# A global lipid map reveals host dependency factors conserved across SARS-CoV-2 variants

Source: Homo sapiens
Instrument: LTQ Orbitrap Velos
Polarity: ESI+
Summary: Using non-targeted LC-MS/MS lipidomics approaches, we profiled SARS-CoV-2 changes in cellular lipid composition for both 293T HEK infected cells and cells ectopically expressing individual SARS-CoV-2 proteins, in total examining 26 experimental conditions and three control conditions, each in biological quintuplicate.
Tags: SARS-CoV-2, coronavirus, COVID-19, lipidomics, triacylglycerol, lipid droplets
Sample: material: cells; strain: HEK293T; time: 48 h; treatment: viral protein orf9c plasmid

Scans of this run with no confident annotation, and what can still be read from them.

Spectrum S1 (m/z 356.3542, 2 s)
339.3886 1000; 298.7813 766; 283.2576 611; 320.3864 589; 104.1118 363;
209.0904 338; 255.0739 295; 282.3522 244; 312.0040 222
Composition C22H46NO2+; not identified further. This scan alone may not settle the call. Much of the strong signal is not assigned to this ion.

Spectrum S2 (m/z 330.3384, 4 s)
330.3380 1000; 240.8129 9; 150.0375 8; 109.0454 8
Ion formula probably C20H44NO2+.

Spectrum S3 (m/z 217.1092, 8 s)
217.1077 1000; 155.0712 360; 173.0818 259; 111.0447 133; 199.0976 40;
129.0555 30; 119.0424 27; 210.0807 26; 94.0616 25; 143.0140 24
Neutral losses: H2O to 199.0976. Fragments with one fitting formula: 173.0818 C8H13O4+, 155.0712 C8H11O3+, 129.0555 C6H9O3+, 111.0447 C6H7O2+.

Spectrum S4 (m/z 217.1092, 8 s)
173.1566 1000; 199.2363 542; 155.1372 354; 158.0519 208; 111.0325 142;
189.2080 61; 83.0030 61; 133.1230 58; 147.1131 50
No confident match or formula.

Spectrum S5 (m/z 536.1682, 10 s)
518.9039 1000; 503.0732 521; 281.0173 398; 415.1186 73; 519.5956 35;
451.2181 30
Reads as siloxane background ion. This scan alone may not settle the call. Estimated probability 0.93.

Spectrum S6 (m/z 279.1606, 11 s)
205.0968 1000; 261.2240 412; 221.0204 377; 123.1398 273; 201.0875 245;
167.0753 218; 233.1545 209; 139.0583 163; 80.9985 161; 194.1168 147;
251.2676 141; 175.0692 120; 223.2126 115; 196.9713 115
Ion formula probably C16H23O4+. This scan alone may not settle the call. Much of the strong signal is not assigned to this ion.

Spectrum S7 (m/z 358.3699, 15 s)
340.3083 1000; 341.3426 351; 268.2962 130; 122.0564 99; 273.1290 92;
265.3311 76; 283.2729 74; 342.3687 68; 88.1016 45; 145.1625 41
Ion formula probably C22H48NO2+. This scan alone may not settle the call. Much of the strong signal is not assigned to this ion.

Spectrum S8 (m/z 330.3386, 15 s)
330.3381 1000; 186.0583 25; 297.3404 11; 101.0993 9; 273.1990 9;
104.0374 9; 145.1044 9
Composition C20H44NO2+; not identified further. This scan alone may not settle the call.

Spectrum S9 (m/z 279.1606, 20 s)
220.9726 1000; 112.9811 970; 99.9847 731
Ion formula probably C16H23O4+. This scan alone may not settle the call.

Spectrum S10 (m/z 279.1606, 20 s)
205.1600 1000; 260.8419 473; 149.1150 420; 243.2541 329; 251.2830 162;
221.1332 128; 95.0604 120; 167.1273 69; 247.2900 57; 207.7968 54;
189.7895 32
Neutral losses: C2H2O3 to 205.1600. Fragments with one fitting formula: 95.0604 C5H7N2+.

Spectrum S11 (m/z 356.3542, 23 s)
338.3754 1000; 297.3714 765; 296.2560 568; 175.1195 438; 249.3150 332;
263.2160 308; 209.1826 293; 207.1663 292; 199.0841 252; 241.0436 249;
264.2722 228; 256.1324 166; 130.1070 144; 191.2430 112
Ion formula probably C22H46NO2+. This scan alone may not settle the call. Much of the strong signal is not assigned to this ion.

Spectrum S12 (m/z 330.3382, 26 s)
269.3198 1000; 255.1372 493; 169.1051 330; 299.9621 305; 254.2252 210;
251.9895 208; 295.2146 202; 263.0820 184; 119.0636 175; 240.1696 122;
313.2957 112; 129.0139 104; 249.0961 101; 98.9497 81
Ion formula probably C20H44NO2+. Much of the strong signal is not assigned to this ion.

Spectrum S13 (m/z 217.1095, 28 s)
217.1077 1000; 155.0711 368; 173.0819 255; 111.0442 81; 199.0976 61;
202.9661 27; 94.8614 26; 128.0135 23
Fragments with one fitting formula: 173.0819 C8H13O4+, 155.0711 C8H11O3+.

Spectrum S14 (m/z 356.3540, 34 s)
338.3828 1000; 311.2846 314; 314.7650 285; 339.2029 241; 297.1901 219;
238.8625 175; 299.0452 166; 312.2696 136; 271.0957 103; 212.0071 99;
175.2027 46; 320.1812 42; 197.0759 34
Ion formula probably C22H46NO2+. Much of the strong signal is not assigned to this ion.

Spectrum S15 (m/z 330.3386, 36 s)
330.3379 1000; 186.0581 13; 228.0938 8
Composition C20H44NO2+; not identified further. This scan alone may not settle the call.

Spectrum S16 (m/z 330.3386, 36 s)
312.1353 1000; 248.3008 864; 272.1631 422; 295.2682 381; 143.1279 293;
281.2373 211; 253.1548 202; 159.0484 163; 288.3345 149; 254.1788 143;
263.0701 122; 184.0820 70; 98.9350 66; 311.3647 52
Ion formula probably C20H44NO2+. This scan alone may not settle the call. Much of the strong signal is not assigned to this ion.

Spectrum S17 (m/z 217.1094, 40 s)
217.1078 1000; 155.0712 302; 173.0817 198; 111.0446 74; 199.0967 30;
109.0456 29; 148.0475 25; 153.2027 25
Fragments with one fitting formula: 173.0817 C8H13O4+, 155.0712 C8H11O3+, 111.0446 C6H7O2+.

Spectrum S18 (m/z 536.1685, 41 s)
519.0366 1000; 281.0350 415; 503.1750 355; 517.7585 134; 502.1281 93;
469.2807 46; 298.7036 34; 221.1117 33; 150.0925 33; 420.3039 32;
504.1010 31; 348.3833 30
Reads as siloxane background ion. This scan alone may not settle the call. Estimated probability 0.93.

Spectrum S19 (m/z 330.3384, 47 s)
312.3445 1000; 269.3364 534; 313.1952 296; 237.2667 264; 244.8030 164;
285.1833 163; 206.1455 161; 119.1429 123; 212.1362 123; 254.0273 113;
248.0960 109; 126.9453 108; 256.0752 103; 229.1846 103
Ion formula probably C20H44NO2+. This scan alone may not settle the call. Much of the strong signal is not assigned to this ion.

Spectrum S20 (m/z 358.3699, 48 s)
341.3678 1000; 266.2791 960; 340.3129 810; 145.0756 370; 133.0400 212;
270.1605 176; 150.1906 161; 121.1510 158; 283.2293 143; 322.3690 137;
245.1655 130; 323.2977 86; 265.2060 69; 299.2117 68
Ion formula probably C22H48NO2+. This scan alone may not settle the call. Much of the strong signal is not assigned to this ion.

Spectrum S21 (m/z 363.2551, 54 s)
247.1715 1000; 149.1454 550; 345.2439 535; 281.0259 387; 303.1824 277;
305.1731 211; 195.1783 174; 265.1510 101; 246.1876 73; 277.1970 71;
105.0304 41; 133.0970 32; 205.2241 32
Ion formula probably C22H35O4+. This scan alone may not settle the call.

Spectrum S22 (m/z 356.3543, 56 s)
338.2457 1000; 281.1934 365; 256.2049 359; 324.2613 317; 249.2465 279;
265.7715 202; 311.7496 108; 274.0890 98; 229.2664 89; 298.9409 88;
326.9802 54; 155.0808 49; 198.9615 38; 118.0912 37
Ion formula probably C22H46NO2+. This scan alone may not settle the call. Much of the strong signal is not assigned to this ion.

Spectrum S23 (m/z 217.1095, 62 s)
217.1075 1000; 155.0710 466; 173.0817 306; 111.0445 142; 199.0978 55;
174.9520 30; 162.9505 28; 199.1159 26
Neutral losses: H2O to 199.0978. Fragments with one fitting formula: 173.0817 C8H13O4+, 155.0710 C8H11O3+, 111.0445 C6H7O2+.

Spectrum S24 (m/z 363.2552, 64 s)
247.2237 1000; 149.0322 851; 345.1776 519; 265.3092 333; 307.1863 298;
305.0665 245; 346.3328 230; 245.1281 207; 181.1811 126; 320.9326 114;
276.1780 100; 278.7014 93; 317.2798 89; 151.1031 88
Ion formula probably C22H35O4+. This scan alone may not settle the call. Much of the strong signal is not assigned to this ion.

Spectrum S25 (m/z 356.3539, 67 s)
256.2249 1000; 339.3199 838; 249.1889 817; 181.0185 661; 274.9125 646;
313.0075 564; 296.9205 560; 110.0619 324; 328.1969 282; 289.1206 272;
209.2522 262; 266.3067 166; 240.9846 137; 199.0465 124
Ion formula probably C22H46NO2+. Much of the strong signal is not assigned to this ion.

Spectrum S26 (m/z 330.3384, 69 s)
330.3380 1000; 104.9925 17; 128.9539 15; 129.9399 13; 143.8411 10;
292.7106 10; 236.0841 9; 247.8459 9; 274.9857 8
Ion formula probably C20H44NO2+. This scan alone may not settle the call.

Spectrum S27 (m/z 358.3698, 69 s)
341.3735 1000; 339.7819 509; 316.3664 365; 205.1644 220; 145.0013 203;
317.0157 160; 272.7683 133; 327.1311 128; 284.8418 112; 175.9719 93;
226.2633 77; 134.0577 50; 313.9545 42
Ion formula probably C22H48NO2+. This scan alone may not settle the call. Much of the strong signal is not assigned to this ion.

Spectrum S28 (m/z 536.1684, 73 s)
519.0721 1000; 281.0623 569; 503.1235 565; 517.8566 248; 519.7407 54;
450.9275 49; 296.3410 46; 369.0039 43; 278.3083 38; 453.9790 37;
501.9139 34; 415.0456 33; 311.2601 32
Reads as siloxane background ion. This scan alone may not settle the call. Estimated probability 0.92.

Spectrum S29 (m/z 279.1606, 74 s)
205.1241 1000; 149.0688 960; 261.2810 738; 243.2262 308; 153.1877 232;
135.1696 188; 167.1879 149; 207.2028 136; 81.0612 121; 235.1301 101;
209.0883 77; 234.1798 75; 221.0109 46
Ion formula probably C16H23O4+. This scan alone may not settle the call. Much of the strong signal is not assigned to this ion.
